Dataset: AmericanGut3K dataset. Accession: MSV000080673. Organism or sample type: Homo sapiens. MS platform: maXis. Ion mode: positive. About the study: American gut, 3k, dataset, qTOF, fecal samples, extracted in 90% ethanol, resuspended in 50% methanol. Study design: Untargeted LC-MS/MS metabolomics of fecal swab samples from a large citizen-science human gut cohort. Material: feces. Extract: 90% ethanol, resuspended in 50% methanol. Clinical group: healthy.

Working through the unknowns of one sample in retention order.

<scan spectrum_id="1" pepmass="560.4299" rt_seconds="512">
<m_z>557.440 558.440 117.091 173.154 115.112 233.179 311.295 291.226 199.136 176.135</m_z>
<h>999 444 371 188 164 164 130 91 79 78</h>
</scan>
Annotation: Fragments with one fitting formula: 115.112 C7H15O+.

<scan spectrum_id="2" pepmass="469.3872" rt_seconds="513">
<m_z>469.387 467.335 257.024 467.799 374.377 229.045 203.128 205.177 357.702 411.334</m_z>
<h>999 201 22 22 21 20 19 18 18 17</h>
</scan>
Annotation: Tentative composition C26H54NaO5+. This ion alone may not settle the call.

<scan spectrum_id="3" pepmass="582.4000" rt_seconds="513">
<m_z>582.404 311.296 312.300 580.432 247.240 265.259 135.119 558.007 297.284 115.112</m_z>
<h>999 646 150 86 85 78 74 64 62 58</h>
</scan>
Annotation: Tentative composition C32H56NO8+.
Annotated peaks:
582.404 precursor
311.296 C20H39O2+
115.112 C7H15O+

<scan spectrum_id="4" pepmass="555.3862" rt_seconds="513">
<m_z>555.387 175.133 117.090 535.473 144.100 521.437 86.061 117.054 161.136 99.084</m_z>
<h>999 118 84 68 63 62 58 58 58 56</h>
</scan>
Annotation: Tentative composition C29H56NaO8+. This ion alone may not settle the call.

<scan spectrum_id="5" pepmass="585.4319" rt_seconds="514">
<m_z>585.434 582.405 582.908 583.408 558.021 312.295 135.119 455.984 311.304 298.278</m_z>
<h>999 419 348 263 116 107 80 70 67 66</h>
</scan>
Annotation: Tentative composition C40H57O3+. A better scan would help confirm this.

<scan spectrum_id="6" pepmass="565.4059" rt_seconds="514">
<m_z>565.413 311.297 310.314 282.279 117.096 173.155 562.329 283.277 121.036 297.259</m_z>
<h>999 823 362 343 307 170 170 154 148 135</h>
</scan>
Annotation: Fragments with one fitting formula: 173.155 C10H21O2+.

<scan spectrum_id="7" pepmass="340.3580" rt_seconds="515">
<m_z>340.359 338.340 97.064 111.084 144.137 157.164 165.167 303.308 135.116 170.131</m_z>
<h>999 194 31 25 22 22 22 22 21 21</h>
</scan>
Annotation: Composition C22H46NO+; not identified further. A better scan would help confirm this.

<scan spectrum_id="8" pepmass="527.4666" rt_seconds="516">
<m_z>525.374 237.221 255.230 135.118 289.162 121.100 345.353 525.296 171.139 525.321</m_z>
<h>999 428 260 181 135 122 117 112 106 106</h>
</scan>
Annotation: Tentative composition C32H63O5+. A better scan would help confirm this. Some main peaks are unassigned, so the spectrum may be mixed.
